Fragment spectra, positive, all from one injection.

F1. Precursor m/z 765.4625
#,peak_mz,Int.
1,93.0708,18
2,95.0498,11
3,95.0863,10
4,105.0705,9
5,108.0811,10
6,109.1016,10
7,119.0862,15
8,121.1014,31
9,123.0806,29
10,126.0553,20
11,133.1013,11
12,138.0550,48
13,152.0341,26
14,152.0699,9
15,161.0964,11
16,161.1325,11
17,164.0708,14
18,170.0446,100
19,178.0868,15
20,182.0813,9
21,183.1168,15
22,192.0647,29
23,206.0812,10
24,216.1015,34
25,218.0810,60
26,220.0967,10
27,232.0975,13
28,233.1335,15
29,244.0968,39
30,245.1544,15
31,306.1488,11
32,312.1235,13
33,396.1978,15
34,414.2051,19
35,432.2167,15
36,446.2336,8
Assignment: Fragments with one fitting formula: 161.1325 C12H17+, 138.0550 C7H8NO2+, 133.1013 C10H13+, 126.0553 C6H8NO2+, 123.0806 C8H11O+, 121.1014 C9H13+, 119.0862 C9H11+, 109.1016 C8H13+, 108.0811 C7H10N+, 105.0705 C8H9+, 95.0863 C7H11+, 95.0498 C6H7O+. No formula scored well. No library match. tR 5.8 min.

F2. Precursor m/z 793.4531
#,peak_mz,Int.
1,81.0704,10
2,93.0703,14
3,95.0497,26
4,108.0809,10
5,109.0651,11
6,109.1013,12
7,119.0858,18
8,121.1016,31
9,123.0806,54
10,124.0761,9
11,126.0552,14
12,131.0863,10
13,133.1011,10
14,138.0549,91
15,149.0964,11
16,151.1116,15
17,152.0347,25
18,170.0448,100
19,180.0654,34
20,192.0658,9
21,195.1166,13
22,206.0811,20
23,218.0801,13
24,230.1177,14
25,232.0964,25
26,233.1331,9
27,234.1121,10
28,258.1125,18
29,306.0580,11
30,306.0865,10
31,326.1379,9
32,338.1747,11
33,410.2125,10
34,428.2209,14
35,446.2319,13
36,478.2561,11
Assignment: Fragments with one fitting formula: 149.0964 C10H13O+, 133.1011 C10H13+, 131.0863 C10H11+, 126.0552 C6H8NO2+, 124.0761 C7H10NO+, 123.0806 C8H11O+, 121.1016 C9H13+, 119.0858 C9H11+, 109.1013 C8H13+, 109.0651 C7H9O+, 108.0809 C7H10N+, 95.0497 C6H7O+, 93.0703 C7H9+, 81.0704 C6H9+. No formula scored well. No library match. tR 5.8 min.

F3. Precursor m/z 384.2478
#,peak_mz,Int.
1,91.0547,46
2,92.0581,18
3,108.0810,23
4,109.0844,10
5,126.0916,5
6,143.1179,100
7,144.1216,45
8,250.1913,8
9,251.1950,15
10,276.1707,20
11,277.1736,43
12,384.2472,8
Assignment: Tentatively 1-benzyl-3-[6-(benzylcarbamoylamino)hexyl]urea, O=C(NCCCCCCNC(=O)NCc1ccccc1)NCc1ccccc1 (C22H30N4O2, [M+H]+). The selected precursor is its M+1 isotope peak. tR 5.8 min.

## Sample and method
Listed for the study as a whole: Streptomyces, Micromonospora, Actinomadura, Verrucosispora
Acquired on: Q Exactive
Medium: medium A1
Strain: PTE-080
Method: Q Exactive, C18, positive mode
Extract: ethyl acetate
Material: bacterial culture crude extract
Time: 7 days
Title: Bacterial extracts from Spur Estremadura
